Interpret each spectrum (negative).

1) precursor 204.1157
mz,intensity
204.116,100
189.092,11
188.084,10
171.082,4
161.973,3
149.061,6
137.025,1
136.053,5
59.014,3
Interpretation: Losses from the precursor: C5H8 to 136.053. CE 27.5.

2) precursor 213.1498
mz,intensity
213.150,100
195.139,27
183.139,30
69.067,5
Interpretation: Likely formula C12H22O3 ([M-H]-, ion C12H21O3-). CE 27.5.
Assigned peaks: 213.150 = C12H21O3- precursor; 195.139 = C12H19O2- (loss of H2O); 183.139 = C11H19O2- (loss of CH2O)

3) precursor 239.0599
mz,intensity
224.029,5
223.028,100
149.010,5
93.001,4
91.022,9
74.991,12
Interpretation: Formula candidates: C8H15O6S-, score 0.59. Under C8H15O6S-: main product ions: 223.028 C7H11O6S-, 149.010 C4H5O6-, 93.001 C2H5O2S-, 91.022 C3H7OS-, 74.991 C2H3OS-. CE 27.5.

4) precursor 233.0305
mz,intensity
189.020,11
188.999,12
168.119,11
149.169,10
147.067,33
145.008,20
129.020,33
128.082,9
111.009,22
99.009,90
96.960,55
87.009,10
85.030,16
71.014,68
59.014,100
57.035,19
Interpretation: Likely formula C8H10O8 ([M-H]-, ion C8H9O8-). CE 27.5.
Assigned peaks: 129.020 = C5H5O4-; 111.009 = C5H3O3-; 99.009 = C4H3O3-; 87.009 = C3H3O3-; 85.030 = C4H5O2-; 71.014 = C3H3O2-; 59.014 = C2H3O2-; 57.035 = C3H5O-

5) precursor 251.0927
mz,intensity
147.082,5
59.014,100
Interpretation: Likely formula C13H16O5 ([M-H]-, ion C13H15O5-). CE 27.5.
Assigned peaks: 147.082 = C10H11O-; 59.014 = C2H3O2-

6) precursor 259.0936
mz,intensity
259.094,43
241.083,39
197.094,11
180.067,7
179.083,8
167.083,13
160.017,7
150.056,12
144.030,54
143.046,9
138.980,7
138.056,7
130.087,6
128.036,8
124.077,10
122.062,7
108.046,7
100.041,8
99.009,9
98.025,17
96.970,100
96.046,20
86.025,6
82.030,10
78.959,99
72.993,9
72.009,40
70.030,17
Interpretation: Likely formula C10H16N2O6 ([M-H]-, ion C10H15N2O6-). Likely class: Carboxylic acids and derivatives. CE 27.5.
Possible structures for C10H16N2O6 [M-H]- (probability): NC(CC(O)C(=O)NC1=C(CO)COC1)C(=O)O, p=0.12; Oxypinnatanine, NC(CC(O)C(=O)NC1OCC=C1CO)C(=O)O, p=0.09; none of these, p=0.79
Assigned peaks: 259.094 = C10H15N2O6- precursor; 241.083 = C10H13N2O5- (loss of H2O); 197.094 = C9H13N2O3- (loss of CH2O3); 180.067 = C9H10NO3- (loss of CH5NO3); 179.083 = C9H11N2O2- (loss of CH4O4); 167.083 = C8H11N2O2- (loss of C2H4O4); 150.056 = C8H8NO2-; 144.030 = C5H6NO4-; 143.046 = C5H7N2O3-; 138.056 = C7H8NO2-; 130.087 = C6H12NO2-; 128.036 = C5H6NO3-; 124.077 = C7H10NO-; 122.062 = C7H8NO-; 108.046 = C6H6NO-; 100.041 = C4H6NO2-; 99.009 = C4H3O3-; 98.025 = C4H4NO2-; 96.046 = C5H6NO-; 86.025 = C3H4NO2-; 82.030 = C4H4NO-; 72.993 = C2HO3-; 72.009 = C2H2NO2-; 70.030 = C3H4NO-

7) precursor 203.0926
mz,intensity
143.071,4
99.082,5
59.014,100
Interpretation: Likely formula C9H16O5 ([M-H]-, ion C9H15O5-). CE 27.5.
Assigned peaks: 143.071 = C7H11O3- (loss of C2H4O2); 99.082 = C6H11O-; 59.014 = C2H3O2-

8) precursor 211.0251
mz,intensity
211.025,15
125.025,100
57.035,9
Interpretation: [M-H]- of C9H8O6; best candidate, uncertain: 2,3,5,7-tetrahydroxy-2,3-dihydrochromen-4-one, O=C1c2c(O)cc(O)cc2OC(O)C1O. CE 27.5.
Possible structures for C9H8O6 [M-H]- (probability): 2,3,5,7-tetrahydroxy-2,3-dihydrochromen-4-one, O=C1c2c(O)cc(O)cc2OC(O)C1O, p=0.64; 3,3,5,7-tetrahydroxy-2H-chromen-4-one, O=C1c2c(O)cc(O)cc2OCC1(O)O, p=0.12; none of these, p=0.24
Assigned peaks: 211.025 = C9H7O6- precursor; 125.025 = C6H5O3- (loss of C3H2O3)

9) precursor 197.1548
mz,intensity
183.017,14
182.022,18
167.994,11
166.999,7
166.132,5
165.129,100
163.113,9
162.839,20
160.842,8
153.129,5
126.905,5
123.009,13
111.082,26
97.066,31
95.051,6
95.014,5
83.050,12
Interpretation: A weak lead: FA 11:1 methyl ester, C12H22O2, [M-H]-. CE 27.5.
Assigned peaks: 165.129 = C11H17O- (loss of CH4O); 163.113 = C11H15O- (loss of CH6O); 153.129 = C10H17O- (loss of C2H4O); 111.082 = C7H11O- (loss of C5H10O); 97.066 = C6H9O-; 95.051 = C6H7O-; 83.050 = C5H7O-

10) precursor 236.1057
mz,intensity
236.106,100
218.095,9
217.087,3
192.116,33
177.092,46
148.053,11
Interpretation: Formula candidates: C9H19NO4P-, score 0.18. Losses from the precursor: H2O to 218.095, CO2 to 192.116. CE 27.5.

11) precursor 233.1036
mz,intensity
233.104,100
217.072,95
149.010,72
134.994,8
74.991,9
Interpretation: Formula candidates: C11H21OS2-, score 0.32. CE 27.5.

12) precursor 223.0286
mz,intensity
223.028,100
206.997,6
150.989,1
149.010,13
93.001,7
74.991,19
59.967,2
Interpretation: Formula candidates: C7H11O6S-, score 0.62. If right, neutral C7H12O6S, [M-H]-. Under C7H11O6S-: assigned ions: 206.997 C6H7O6S-, 149.010 C4H5O6-, 93.001 C2H5O2S-, 74.991 C2H3OS-. CE 27.5.

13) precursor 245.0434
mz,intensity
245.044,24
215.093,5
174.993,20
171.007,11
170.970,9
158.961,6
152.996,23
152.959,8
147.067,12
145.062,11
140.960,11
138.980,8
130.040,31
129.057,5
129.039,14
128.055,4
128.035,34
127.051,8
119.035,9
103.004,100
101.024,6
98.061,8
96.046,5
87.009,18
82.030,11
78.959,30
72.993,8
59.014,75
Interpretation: Losses from the precursor: H3PO4 to 147.067. Low-mass fragments fit 147.067 C6H11O4-, 128.035 C5H6NO3-, 127.051 C5H7N2O2-, 119.035 C4H7O4-, 103.004 C3H3O4-, 101.024 C4H5O3-, 98.061 C5H8NO-, 87.009 C3H3O3-, 82.030 C4H4NO-, 72.993 C2HO3-, 59.014 C2H3O2-. CE 27.5.

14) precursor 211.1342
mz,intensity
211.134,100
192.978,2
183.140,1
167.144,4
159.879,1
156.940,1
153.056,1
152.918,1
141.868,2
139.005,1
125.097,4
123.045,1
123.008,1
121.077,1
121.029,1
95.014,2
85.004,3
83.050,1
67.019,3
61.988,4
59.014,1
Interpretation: The ion is C12H19O3-. CE 27.5.

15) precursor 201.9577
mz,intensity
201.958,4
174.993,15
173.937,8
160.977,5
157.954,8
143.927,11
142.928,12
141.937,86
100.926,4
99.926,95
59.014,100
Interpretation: Losses from the precursor: C2H4O2 to 141.937. CE 27.5.

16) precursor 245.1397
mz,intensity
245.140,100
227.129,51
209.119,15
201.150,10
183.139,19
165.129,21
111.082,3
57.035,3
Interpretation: [M-H]- of C12H22O5; a weak lead is 5-hydroxydodecanedioic acid, O=C(O)CCCCCCC(O)CCCC(=O)O or something close to it. CE 27.5.
Possible structures for C12H22O5 [M-H]- (probability): 5-hydroxydodecanedioic acid, O=C(O)CCCCCCC(O)CCCC(=O)O, p=0.20; 6-hydroxydodecanedioic acid, O=C(O)CCCCCC(O)CCCCC(=O)O, p=0.16; 4-hydroxydodecanedioic acid, O=C(O)CCCCCCCC(O)CCC(=O)O (in silico), p=0.06; none of these, p=0.58
Assigned peaks: 245.140 = C12H21O5- precursor; 227.129 = C12H19O4- (loss of H2O); 209.119 = C12H17O3- (loss of 2 H2O); 201.150 = C11H21O3- (loss of CO2); 183.139 = C11H19O2- (loss of CH2O3); 165.129 = C11H17O- (loss of CH4O4); 111.082 = C7H11O-; 57.035 = C3H5O-

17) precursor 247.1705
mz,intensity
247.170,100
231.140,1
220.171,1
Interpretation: The ion is C16H23O2-. CE 27.5.

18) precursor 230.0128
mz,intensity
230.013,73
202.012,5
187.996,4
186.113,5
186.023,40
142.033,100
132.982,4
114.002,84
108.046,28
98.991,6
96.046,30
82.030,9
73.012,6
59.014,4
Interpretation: [M-H]- of C8H9NO5S; best candidate, uncertain: O=C(O)C1CSC2(C(=O)O)CCC(=O)N12. Likely class: Carboxylic acids and derivatives. CE 27.5.
Possible structures for C8H9NO5S [M-H]- (probability): O=C(O)C1CSC2(C(=O)O)CCC(=O)N12, p=0.53; none of these, p=0.47
Assigned peaks: 230.013 = C8H8NO5S- precursor; 186.023 = C7H8NO3S- (loss of CO2); 142.033 = C6H8NOS- (loss of C2O4); 114.002 = C4H4NOS-; 108.046 = C6H6NO-; 98.991 = C4H3OS-; 96.046 = C5H6NO-; 82.030 = C4H4NO-; 73.012 = C3H5S-; 59.014 = C2H3O2-

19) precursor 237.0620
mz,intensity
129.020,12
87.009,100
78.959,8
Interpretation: [M-H]- of C8H14O8; best candidate, uncertain: O=C(O)C(=O)CC(O)C(O)C(O)C(O)CO. CE 27.5.
Possible structures for C8H14O8 [M-H]- (probability): O=C(O)C(=O)CC(O)C(O)C(O)C(O)CO, p=0.52; 3-Deoxy-manno-oct-2-ulosonic acid, O=C(O)C1(O)CC(O)C(O)C(C(O)CO)O1, p=0.26; none of these, p=0.22
Assigned peaks: 129.020 = C5H5O4-; 87.009 = C3H3O3-

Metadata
Species named by the depositors: Stachyurus yunnanensis
Acquired on: Q Exactive
Title: Reference metabolome of Stachyurus yunnanensis, several tissues, redundant spectra removed
